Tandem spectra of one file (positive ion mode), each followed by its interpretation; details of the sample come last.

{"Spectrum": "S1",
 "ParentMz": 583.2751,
 "peakList": {"117.0627": 27, "124.1166": 23, "133.0988": 55, "145.1023": [39, "C11H13+"], "161.1307": 22, "163.1107": 19, "166.0916": 17, "177.1124": [26, "C8H17O4+"], "184.0644": 22, "201.1631": [274, "C15H21+"], "202.1663": 60, "248.1663": 15, "289.1522": 17, "335.2640": 16, "343.1897": [21, "C19H28NaO4+"], "369.9068": 16, "403.2098": [53, "C21H32NaO6+"], "404.2141": 20, "425.1574": 17, "458.2222": 19, "463.2276": 129, "464.2296": 23, "471.9097": 18, "521.2682": 30, "523.2552": [123, "C27H39O10+"], "524.2550": 81, "581.2903": 69, "583.2737": [999, "C27H44NaO12+ precursor"]}}
-> Best ion formula, uncertain: C27H44NaO12+. A better scan would help confirm this. Eluted at 5.7 min.

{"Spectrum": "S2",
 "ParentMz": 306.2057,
 "peakList": {"81.0716": 65, "83.0896": 57, "84.0783": 54, "94.0761": 44, "115.0789": 44, "121.1013": 33, "135.0762": 40, "136.1219": 54, "144.0777": 42, "160.0762": 36, "172.0771": 50, "186.0954": 55, "202.1231": [42, "C13H16NO+"], "229.1439": 300, "230.1534": [61, "C15H20NO+"], "233.1543": [44, "C15H21O2+"], "237.0869": 40, "244.1232": 34, "244.1703": [999, "C16H22NO+"], "245.1731": 182, "246.1283": 38, "263.1268": 59, "285.0770": 31, "291.2567": 67, "304.1472": 48, "306.2051": [624, "C18H28NO3+ precursor"]}}
-> C18H28NO3+; most likely C18H27NO3 as [M+H]+. No structure assigned. A better scan would help confirm this. Eluted at 5.7 min.
Possible structures for C18H27NO3 [M+H]+ (probability): 0.42 Droxypropine, CCC(=O)C1(c2ccccc2)CCN(CCOCCO)CC1; 0.58 something else

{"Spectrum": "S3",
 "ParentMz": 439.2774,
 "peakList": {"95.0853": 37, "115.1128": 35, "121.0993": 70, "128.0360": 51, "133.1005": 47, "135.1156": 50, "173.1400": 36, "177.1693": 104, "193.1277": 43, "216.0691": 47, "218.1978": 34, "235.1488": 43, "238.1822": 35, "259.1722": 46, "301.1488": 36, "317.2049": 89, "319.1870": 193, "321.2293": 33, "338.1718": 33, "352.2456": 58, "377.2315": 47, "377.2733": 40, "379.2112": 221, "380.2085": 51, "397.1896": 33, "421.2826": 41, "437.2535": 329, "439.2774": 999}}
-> Composition C21H40N2NaO6+; not identified further. Another ion of the same compound would help confirm this. Eluted at 5.8 min.

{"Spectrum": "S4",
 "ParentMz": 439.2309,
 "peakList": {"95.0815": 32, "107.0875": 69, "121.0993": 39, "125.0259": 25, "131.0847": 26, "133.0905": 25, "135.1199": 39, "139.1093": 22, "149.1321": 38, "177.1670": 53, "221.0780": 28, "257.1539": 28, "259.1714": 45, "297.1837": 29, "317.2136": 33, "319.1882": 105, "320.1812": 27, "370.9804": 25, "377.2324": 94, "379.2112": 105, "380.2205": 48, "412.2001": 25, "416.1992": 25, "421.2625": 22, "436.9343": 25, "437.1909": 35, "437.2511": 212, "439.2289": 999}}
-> Best ion formula, uncertain: C21H36NaO8+. Eluted at 5.8 min.

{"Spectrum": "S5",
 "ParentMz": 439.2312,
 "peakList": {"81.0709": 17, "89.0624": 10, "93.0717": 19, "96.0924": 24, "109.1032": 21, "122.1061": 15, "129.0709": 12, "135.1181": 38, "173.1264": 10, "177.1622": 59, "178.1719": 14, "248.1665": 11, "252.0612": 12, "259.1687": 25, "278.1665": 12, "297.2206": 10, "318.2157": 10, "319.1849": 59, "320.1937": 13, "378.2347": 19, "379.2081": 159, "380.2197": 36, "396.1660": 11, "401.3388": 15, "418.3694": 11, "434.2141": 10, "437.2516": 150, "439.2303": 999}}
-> Best ion formula, uncertain: C21H36NaO8+. A better scan would help confirm this. Eluted at 5.8 min.

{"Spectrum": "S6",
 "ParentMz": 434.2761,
 "peakList": {"81.0704": [71, "C6H9+"], "89.0621": 94, "95.0844": 219, "107.0878": 207, "121.0987": 96, "133.0667": 73, "135.1183": 245, "149.1377": 153, "173.0795": 68, "177.1631": [987, "C13H21+"], "178.1663": 143, "191.0730": 68, "213.1341": 66, "222.0548": 80, "224.1070": [71, "C15H14NO+"], "237.1810": 571, "239.2043": 68, "253.1934": 87, "296.2305": 101, "297.2050": [632, "C17H29O4+"], "317.2146": 94, "329.1946": 87, "355.2490": [99, "C20H35O5+"], "356.6874": 92, "357.2262": [999, "C19H33O6+"], "377.2366": 125, "405.1986": 71, "415.1586": 82}}
-> C21H40NO8+; most likely C21H36O8 as [M+NH4]+. No structure assigned. A better scan would help confirm this. Eluted at 5.8 min.
Possible structures for C21H36O8 [M+NH4]+ (probability): 0.18 [7-acetyloxy-4,4-bis(3-acetyloxypropyl)heptyl] acetate, CC(=O)OCCCC(CCCOC(C)=O)(CCCOC(C)=O)CCCOC(C)=O; 0.03 [(2S,3S,4R)-2,3,4-triacetyloxytridecyl] acetate, CCCCCCCCCC(OC(C)=O)C(OC(C)=O)C(COC(C)=O)OC(C)=O; 0.79 something else

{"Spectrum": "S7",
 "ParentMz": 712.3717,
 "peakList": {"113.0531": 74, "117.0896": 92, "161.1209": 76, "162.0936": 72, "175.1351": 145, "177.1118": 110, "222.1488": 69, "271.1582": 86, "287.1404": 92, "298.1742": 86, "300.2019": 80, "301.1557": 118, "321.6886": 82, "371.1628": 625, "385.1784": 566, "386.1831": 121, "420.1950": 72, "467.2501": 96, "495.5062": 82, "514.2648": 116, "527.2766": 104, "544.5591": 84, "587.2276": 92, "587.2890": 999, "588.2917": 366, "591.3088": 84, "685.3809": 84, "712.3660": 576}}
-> Unassigned. Eluted at 5.8 min.

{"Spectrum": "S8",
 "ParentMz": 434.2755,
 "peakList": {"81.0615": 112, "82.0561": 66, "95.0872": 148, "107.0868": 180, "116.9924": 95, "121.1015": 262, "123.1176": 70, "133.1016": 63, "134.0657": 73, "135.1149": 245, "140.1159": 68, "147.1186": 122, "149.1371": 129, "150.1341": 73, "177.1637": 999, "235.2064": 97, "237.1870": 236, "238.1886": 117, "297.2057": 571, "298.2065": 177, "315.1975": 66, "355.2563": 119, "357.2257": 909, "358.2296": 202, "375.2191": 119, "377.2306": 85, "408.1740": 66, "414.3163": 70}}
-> Composition C21H40NO8+; not identified further. A better scan would help confirm this. Eluted at 5.8 min.

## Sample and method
Species: Homo sapiens
Mass spectrometer: maXis
Study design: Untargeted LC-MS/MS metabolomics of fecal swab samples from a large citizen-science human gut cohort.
Material: feces
Extract: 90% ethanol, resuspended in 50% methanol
Project: AmericanGut3K dataset
Repository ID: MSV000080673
